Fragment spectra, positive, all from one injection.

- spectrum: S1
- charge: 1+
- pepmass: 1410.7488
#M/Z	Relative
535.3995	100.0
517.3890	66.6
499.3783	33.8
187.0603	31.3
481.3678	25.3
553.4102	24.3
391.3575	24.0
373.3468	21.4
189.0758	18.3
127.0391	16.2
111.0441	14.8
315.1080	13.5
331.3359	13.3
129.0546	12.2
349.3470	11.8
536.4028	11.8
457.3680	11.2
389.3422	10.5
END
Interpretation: By mass alone: 129.0546 C6H9O3+, 127.0391 C6H7O3+, 111.0441 C6H7O2+. No formula scored well. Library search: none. RT 346 s.

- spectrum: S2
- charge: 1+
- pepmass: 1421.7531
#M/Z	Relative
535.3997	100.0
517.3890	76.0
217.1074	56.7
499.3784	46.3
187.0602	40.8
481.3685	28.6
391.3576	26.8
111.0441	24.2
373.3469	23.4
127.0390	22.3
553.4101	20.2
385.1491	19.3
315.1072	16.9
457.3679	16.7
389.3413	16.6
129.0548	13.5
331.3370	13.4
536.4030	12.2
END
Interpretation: By mass alone: 129.0548 C6H9O3+, 127.0390 C6H7O3+, 111.0441 C6H7O2+. No formula scored well. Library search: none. RT 374 s.

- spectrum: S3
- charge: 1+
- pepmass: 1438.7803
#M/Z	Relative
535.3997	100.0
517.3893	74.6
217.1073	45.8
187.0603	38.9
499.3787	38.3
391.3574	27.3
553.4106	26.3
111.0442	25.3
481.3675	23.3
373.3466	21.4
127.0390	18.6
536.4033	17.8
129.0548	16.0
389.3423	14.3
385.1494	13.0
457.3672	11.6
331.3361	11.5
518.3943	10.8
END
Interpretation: By mass alone: 129.0548 C6H9O3+, 127.0390 C6H7O3+, 111.0442 C6H7O2+. No formula scored well. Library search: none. RT 373 s.

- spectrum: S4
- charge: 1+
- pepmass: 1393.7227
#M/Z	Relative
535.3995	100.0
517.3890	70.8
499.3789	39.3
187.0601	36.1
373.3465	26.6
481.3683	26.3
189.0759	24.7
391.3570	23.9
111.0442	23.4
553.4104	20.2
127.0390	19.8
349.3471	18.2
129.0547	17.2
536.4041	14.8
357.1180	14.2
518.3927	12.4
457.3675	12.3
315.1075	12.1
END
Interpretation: By mass alone: 129.0547 C6H9O3+, 127.0390 C6H7O3+, 111.0442 C6H7O2+. No formula scored well. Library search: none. RT 347 s.

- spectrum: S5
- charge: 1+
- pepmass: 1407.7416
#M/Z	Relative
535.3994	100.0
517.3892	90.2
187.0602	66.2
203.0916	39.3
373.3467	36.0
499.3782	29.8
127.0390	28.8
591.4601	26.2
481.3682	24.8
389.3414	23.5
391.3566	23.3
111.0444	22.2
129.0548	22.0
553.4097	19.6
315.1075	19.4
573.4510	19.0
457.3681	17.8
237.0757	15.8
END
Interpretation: By mass alone: 129.0548 C6H9O3+, 127.0390 C6H7O3+, 111.0444 C6H7O2+. No formula scored well. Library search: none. RT 363 s.

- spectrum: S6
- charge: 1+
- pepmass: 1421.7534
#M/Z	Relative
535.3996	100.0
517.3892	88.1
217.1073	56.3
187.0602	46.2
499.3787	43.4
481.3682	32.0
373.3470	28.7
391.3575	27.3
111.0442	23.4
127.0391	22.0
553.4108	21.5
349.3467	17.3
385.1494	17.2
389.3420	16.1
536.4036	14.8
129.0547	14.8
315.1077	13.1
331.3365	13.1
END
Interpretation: By mass alone: 129.0547 C6H9O3+, 127.0391 C6H7O3+, 111.0442 C6H7O2+. No formula scored well. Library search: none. RT 369 s.

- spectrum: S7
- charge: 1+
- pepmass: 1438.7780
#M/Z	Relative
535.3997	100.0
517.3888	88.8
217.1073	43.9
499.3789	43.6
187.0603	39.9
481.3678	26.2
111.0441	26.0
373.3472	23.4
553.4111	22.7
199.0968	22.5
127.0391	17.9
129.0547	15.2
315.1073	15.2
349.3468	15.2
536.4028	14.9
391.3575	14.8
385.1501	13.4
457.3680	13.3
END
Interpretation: By mass alone: 129.0547 C6H9O3+, 127.0391 C6H7O3+, 111.0441 C6H7O2+. No formula scored well. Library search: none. RT 368 s.

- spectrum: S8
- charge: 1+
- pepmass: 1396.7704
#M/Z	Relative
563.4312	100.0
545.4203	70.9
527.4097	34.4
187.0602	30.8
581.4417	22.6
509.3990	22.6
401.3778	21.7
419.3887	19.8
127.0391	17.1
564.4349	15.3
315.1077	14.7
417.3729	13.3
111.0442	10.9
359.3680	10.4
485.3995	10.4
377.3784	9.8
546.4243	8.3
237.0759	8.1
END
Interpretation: By mass alone: 127.0391 C6H7O3+, 111.0442 C6H7O2+. No formula scored well. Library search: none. RT 351 s.

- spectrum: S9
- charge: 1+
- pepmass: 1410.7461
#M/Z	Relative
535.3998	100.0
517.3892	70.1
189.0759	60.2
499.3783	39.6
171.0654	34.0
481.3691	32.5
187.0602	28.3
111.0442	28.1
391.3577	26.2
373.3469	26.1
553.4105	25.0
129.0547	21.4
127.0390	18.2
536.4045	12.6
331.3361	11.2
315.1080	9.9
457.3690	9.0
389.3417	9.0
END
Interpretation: By mass alone: 171.0654 C8H11O4+, 129.0547 C6H9O3+, 127.0390 C6H7O3+, 111.0442 C6H7O2+. No formula scored well. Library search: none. RT 335 s.

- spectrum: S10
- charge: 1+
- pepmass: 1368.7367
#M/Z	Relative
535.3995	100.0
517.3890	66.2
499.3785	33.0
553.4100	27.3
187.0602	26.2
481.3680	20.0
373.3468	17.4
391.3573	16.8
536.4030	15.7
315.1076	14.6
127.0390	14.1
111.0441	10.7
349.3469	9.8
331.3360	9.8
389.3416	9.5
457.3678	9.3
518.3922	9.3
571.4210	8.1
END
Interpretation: By mass alone: 127.0390 C6H7O3+, 111.0441 C6H7O2+. No formula scored well. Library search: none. RT 329 s.

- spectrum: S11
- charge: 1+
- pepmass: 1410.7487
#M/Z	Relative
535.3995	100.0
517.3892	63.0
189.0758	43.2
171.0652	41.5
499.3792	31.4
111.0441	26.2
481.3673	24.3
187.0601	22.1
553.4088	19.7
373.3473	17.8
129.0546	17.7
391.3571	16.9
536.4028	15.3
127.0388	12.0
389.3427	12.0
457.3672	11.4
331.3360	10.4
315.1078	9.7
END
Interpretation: By mass alone: 129.0546 C6H9O3+, 127.0388 C6H7O3+, 111.0441 C6H7O2+. No formula scored well. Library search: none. RT 335 s.

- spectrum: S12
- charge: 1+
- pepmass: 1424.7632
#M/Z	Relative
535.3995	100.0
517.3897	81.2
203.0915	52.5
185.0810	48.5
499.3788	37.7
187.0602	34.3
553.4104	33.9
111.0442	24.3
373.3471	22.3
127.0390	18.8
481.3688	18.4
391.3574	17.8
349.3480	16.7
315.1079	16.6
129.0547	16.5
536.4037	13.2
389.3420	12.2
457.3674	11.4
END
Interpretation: By mass alone: 129.0547 C6H9O3+, 127.0390 C6H7O3+, 111.0442 C6H7O2+. No formula scored well. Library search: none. RT 356 s.

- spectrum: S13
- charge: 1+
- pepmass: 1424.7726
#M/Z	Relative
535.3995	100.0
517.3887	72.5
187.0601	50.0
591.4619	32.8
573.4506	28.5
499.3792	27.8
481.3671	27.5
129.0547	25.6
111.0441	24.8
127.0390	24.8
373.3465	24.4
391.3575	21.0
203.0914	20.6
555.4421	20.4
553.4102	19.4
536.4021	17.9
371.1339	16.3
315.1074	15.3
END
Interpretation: By mass alone: 129.0547 C6H9O3+, 127.0390 C6H7O3+, 111.0441 C6H7O2+. No formula scored well. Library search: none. RT 364 s.

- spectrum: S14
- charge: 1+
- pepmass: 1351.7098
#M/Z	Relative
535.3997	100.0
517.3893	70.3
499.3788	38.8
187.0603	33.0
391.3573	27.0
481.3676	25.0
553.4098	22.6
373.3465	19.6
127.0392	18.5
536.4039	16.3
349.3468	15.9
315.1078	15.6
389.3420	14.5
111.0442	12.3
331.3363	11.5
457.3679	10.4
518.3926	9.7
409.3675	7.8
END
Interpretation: By mass alone: 127.0392 C6H7O3+, 111.0442 C6H7O2+. No formula scored well. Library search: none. RT 331 s.

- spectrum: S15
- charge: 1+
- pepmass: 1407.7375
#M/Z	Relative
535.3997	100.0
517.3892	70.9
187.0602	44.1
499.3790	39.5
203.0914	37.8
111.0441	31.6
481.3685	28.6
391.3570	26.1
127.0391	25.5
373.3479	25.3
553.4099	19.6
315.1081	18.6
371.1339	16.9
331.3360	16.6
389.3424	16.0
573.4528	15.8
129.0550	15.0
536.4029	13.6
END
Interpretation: By mass alone: 129.0550 C6H9O3+, 127.0391 C6H7O3+, 111.0441 C6H7O2+. No formula scored well. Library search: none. RT 362 s.

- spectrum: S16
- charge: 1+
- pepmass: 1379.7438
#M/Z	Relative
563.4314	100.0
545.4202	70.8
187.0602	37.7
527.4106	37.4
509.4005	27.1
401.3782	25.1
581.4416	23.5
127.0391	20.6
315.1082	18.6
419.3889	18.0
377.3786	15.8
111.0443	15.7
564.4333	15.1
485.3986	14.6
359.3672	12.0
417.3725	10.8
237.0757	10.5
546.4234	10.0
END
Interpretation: By mass alone: 127.0391 C6H7O3+, 111.0443 C6H7O2+. No formula scored well. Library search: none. RT 358 s.

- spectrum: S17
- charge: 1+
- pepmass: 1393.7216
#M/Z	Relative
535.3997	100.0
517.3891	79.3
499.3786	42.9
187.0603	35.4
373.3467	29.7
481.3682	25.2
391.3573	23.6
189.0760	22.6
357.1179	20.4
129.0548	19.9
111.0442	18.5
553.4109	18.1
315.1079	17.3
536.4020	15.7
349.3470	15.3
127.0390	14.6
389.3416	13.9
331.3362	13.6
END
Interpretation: By mass alone: 129.0548 C6H9O3+, 127.0390 C6H7O3+, 111.0442 C6H7O2+. No formula scored well. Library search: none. RT 356 s.

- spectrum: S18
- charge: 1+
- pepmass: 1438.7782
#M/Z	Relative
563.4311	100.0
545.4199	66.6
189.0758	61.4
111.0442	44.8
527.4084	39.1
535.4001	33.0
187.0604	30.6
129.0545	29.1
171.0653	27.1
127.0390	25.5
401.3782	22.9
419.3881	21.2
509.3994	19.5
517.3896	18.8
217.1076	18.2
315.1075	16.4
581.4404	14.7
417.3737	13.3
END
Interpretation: By mass alone: 171.0653 C8H11O4+, 129.0545 C6H9O3+, 127.0390 C6H7O3+, 111.0442 C6H7O2+. No formula scored well. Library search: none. RT 362 s.

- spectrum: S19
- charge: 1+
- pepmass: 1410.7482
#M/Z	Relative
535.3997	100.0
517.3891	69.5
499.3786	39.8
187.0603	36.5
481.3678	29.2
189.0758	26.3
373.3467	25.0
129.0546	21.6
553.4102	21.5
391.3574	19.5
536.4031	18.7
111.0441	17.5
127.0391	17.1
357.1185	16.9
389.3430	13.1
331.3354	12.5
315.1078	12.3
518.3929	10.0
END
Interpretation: By mass alone: 129.0546 C6H9O3+, 127.0391 C6H7O3+, 111.0441 C6H7O2+. No formula scored well. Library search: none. RT 355 s.

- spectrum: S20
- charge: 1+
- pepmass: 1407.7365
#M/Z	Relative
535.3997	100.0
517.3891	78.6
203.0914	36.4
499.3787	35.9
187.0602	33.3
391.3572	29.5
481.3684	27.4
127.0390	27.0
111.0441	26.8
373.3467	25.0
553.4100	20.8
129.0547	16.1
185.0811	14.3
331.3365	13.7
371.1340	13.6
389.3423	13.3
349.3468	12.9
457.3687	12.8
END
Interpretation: By mass alone: 129.0547 C6H9O3+, 127.0390 C6H7O3+, 111.0441 C6H7O2+. No formula scored well. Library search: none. RT 357 s.

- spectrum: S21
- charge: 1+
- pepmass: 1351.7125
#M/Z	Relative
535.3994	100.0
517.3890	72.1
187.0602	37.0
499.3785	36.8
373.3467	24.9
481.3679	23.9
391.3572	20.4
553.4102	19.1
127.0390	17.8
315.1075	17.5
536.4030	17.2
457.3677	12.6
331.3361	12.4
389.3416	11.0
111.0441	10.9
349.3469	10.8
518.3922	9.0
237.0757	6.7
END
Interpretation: By mass alone: 127.0390 C6H7O3+, 111.0441 C6H7O2+. No formula scored well. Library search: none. RT 329 s.

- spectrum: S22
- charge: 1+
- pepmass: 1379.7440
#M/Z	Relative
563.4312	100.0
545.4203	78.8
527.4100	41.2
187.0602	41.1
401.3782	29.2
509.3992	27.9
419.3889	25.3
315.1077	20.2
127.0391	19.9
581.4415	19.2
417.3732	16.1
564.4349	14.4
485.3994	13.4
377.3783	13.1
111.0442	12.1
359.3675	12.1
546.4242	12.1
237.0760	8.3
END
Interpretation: By mass alone: 127.0391 C6H7O3+, 111.0442 C6H7O2+. No formula scored well. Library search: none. RT 352 s.

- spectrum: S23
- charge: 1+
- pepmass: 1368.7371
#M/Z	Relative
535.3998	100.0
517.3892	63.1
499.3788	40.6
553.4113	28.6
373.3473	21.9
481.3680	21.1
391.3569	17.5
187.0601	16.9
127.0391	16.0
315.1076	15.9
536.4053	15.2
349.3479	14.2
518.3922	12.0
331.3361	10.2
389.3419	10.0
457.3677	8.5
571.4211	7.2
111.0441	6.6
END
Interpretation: By mass alone: 127.0391 C6H7O3+, 111.0441 C6H7O2+. No formula scored well. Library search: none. RT 334 s.

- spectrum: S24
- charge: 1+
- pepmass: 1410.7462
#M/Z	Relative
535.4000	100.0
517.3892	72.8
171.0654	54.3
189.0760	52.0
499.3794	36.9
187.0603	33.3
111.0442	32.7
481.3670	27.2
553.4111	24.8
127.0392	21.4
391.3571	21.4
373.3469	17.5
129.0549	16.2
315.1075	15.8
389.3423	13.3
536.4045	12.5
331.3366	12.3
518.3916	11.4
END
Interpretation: By mass alone: 171.0654 C8H11O4+, 129.0549 C6H9O3+, 127.0392 C6H7O3+, 111.0442 C6H7O2+. No formula scored well. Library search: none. RT 343 s.

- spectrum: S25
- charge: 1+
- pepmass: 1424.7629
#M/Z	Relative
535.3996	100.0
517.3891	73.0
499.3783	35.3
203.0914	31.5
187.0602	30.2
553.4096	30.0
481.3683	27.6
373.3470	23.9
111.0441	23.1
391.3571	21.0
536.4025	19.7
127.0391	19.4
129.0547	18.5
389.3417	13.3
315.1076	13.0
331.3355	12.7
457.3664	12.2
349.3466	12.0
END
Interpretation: By mass alone: 129.0547 C6H9O3+, 127.0391 C6H7O3+, 111.0441 C6H7O2+. No formula scored well. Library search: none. RT 361 s.

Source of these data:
Organism or sample type: Chryseobacterium sp. YR485
Mass spectrometer: Q Exactive
Sample: extract: methanol-water (1:1); strain: Chryseobacterium sp. YR485; medium: R2A; method: C18 reverse phase, positive mode, Q Exactive; material: culture supernatant
Title: Populus trees 153 microbial isolates
Tags: Populus tree, Plant-microbiome
Accession: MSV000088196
